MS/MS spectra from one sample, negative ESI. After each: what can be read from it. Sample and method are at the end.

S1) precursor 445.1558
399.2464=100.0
Ion formula probably C16H29O14-. This scan alone may not settle the call. Some main peaks are unassigned, so the spectrum may be mixed. It comes off at 23.8 min. Collision energy 35.

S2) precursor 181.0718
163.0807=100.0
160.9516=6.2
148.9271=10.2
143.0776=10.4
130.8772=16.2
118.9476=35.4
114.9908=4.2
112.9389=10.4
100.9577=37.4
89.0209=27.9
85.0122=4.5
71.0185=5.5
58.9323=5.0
Likely formula C6H14O6 ([M-H]-, ion C6H13O6-). Some main peaks are unassigned, so the spectrum may be mixed. It comes off at 23.0 min. Collision energy 35.

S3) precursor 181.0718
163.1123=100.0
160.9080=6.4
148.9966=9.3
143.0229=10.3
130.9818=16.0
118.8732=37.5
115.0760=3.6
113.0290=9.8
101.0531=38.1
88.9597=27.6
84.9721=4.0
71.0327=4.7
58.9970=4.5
Ion formula probably C6H13O6-. This scan alone may not settle the call. Some main peaks are unassigned, so the spectrum may be mixed. The spectrum may be mixed. It comes off at 24.4 min. Collision energy 35.

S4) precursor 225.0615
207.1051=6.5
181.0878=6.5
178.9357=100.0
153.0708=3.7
Ion formula probably C7H13O8-. This scan alone may not settle the call. Some main peaks are unassigned, so the spectrum may be mixed. It comes off at 23.5 min. Collision energy 35.

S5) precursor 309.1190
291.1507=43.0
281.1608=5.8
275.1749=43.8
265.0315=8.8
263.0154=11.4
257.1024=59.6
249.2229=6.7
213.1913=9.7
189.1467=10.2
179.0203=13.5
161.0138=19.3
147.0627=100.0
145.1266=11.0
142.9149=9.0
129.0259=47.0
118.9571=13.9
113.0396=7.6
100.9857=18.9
Ion formula probably C12H21O9-. Some main peaks are unassigned, so the spectrum may be mixed. It comes off at 24.5 min. Collision energy 35.

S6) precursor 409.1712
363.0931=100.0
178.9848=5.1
Ion formula probably C17H29O11-. This scan alone may not settle the call. Some main peaks are unassigned, so the spectrum may be mixed. It comes off at 24.7 min. Collision energy 35.

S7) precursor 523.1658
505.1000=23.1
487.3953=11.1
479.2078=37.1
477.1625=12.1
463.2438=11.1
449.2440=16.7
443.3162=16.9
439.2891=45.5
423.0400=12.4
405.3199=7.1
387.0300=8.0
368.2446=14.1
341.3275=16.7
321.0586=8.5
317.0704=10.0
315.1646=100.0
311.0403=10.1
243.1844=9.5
Ion formula probably C19H30F3O13-. Another ion of the same compound would help confirm this. Some main peaks are unassigned, so the spectrum may be mixed. It comes off at 24.3 min. Collision energy 35.

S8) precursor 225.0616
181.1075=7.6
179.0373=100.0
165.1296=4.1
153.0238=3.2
Ion formula probably C7H13O8-. This scan alone may not settle the call. Some main peaks are unassigned, so the spectrum may be mixed. It comes off at 24.4 min. Collision energy 35.

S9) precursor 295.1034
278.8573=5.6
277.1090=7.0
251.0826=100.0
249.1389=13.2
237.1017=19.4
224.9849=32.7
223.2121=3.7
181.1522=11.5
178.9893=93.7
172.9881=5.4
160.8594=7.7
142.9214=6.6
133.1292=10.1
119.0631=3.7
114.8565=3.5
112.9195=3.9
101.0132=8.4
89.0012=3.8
Ion formula probably C11H19O9-. Another ion of the same compound would help confirm this. Some main peaks are unassigned, so the spectrum may be mixed. It comes off at 24.7 min. Collision energy 35.

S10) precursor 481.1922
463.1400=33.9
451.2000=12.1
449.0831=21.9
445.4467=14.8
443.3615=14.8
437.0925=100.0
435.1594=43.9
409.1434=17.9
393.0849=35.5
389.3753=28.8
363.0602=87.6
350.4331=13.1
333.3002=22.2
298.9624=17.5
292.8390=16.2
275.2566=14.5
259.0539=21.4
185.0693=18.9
Ion formula probably C20H33O13-. This scan alone may not settle the call. Some main peaks are unassigned, so the spectrum may be mixed. It comes off at 24.2 min. Collision energy 35.

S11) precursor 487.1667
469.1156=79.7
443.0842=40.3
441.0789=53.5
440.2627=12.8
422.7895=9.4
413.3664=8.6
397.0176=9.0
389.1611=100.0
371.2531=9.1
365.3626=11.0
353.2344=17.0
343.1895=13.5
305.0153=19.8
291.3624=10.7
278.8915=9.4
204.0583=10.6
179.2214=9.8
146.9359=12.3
Ion formula probably C18H31O15-. This scan alone may not settle the call. Some main peaks are unassigned, so the spectrum may be mixed. It comes off at 25.2 min. Collision energy 35.

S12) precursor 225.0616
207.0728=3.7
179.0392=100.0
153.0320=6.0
Ion formula probably C7H13O8-. This scan alone may not settle the call. Some main peaks are unassigned, so the spectrum may be mixed. It comes off at 23.0 min. Collision energy 35.

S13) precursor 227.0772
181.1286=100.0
Ion formula probably C7H15O8-. Another ion of the same compound would help confirm this. Some main peaks are unassigned, so the spectrum may be mixed. It comes off at 23.3 min. Collision energy 35.

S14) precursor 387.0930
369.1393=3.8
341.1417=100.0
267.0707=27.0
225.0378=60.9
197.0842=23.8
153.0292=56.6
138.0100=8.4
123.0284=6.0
Ion formula probably C16H19O11-. This scan alone may not settle the call. Some main peaks are unassigned, so the spectrum may be mixed. It comes off at 23.2 min. Collision energy 35.

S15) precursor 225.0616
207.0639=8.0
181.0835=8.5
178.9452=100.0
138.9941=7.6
Ion formula probably C7H13O8-. This scan alone may not settle the call. Some main peaks are unassigned, so the spectrum may be mixed. It comes off at 24.8 min. Collision energy 35.

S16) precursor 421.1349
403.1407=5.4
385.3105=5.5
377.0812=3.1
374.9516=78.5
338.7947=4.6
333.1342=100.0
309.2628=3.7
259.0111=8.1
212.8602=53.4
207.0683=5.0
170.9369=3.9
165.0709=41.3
Ion formula probably C17H25O12-. This scan alone may not settle the call. Some main peaks are unassigned, so the spectrum may be mixed. It comes off at 23.4 min. Collision energy 35.

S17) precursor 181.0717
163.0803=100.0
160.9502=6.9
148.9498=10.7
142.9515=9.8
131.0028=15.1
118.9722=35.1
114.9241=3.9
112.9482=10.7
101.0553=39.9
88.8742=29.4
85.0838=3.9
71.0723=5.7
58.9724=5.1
Ion formula probably C6H13O6-. Some main peaks are unassigned, so the spectrum may be mixed. It comes off at 23.5 min. Collision energy 35.

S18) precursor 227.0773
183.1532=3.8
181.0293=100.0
Ion formula probably C7H15O8-. Another ion of the same compound would help confirm this. Some main peaks are unassigned, so the spectrum may be mixed. It comes off at 22.8 min. Collision energy 35.

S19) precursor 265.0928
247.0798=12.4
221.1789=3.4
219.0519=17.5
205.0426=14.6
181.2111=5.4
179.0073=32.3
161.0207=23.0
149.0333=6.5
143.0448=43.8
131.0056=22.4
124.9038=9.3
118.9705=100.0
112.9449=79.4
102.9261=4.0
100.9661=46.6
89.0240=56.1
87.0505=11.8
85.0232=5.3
Ion formula probably C10H17O8-. This scan alone may not settle the call. Some main peaks are unassigned, so the spectrum may be mixed. It comes off at 24.6 min. Collision energy 35.

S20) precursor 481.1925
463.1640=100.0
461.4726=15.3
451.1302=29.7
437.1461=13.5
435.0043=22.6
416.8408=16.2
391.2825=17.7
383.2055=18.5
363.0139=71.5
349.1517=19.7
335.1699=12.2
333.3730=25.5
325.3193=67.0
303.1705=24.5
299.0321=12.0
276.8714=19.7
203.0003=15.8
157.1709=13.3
Ion formula probably C20H33O13-. Some main peaks are unassigned, so the spectrum may be mixed. It comes off at 24.8 min. Collision energy 35.

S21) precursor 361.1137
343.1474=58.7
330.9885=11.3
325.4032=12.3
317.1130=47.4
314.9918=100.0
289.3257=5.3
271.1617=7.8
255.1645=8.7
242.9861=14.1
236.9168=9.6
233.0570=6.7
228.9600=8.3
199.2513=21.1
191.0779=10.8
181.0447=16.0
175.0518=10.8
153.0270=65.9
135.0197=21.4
Ion formula probably C15H21O10-. Another ion of the same compound would help confirm this. Some main peaks are unassigned, so the spectrum may be mixed. It comes off at 23.8 min. Collision energy 35.

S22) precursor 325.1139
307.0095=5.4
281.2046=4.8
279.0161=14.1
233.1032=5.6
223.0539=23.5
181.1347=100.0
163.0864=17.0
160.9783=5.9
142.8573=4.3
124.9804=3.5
Ion formula probably C12H21O10-. This scan alone may not settle the call. Some main peaks are unassigned, so the spectrum may be mixed. It comes off at 24.8 min. Collision energy 35.

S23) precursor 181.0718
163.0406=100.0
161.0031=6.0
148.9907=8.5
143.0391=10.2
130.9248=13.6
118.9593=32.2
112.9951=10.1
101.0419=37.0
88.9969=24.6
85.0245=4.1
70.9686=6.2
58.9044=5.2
Ion formula probably C6H13O6-. This scan alone may not settle the call. Some main peaks are unassigned, so the spectrum may be mixed. It comes off at 24.0 min. Collision energy 35.

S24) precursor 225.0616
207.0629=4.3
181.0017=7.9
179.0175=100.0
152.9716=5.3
Composition C7H13O8-; not identified further. This scan alone may not settle the call. Some main peaks are unassigned, so the spectrum may be mixed. It comes off at 23.8 min. Collision energy 35.

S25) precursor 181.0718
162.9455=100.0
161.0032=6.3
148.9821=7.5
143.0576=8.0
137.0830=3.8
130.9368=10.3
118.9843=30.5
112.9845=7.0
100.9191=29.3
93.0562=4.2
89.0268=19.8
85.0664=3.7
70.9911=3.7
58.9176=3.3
Ion formula probably C6H13O6-. This scan alone may not settle the call. Some main peaks are unassigned, so the spectrum may be mixed. The spectrum may be mixed. It comes off at 24.9 min. Collision energy 35.

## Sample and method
Listed for the study as a whole: Petroselinum crispum, blank sample
Acquired on: LTQ-FT (Thermo Fisher Scientific)
Sample: organism: Petroselinum crispum; cultivar: Paramount; tissue: shoot; treatment: greenhouse grown, 15N labeled
Study: LC-MS analysis of parsley
